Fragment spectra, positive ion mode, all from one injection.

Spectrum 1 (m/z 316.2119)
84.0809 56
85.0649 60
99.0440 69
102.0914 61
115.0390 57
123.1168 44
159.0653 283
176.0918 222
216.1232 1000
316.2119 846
Tentatively COC(=O)CCC(=O)OCCN1C(C)(C)CC(O)CC1(C)C (C16H29NO5, [M+H]+). Estimated probability 0.66. Retention 87 s.
Assigned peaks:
- 84.0809 = C5H10N+
- 85.0649 = C5H9O+
- 99.0440 = C5H7O2+
- 102.0914 = C5H12NO+
- 115.0390 = C5H7O3+
- 123.1168 = C9H15+ (C7H15NO5 lost)
- 159.0653 = C7H11O4+ (C9H19NO lost)
- 176.0918 = C7H14NO4+ (C9H16O lost)
- 216.1232 = C10H18NO4+ (C6H12O lost)
- 316.2119 = C16H30NO5+ (precursor)
Chance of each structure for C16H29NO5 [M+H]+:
- COC(=O)CCC(=O)OCCN1C(C)(C)CC(O)CC1(C)C: 66%
- C=C(CC(=O)OC)OOCCN1C(C)(C)CC(O)CC1(C)C: 6%
- COC(=O)CCC(=O)OCCN1C(C)(C)CCC(O)C1(C)C: 3%
- not listed: 25%

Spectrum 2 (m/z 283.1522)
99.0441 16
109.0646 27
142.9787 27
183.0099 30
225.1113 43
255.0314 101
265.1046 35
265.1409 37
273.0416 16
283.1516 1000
Best ion formula, uncertain: C13H24NaO5+. This scan alone may not settle the call. Retention 87 s.

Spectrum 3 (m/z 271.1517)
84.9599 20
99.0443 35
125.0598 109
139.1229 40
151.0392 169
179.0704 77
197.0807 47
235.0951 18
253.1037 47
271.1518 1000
Low-mass fragments fit 139.1229 C8H15N2+. Retention 88 s.

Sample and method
Study organism: Homo sapiens
Acquired on: Q Exactive
Material: surface swab
Extract: ethanol
Setting: house
Title: Homechem LCMS data
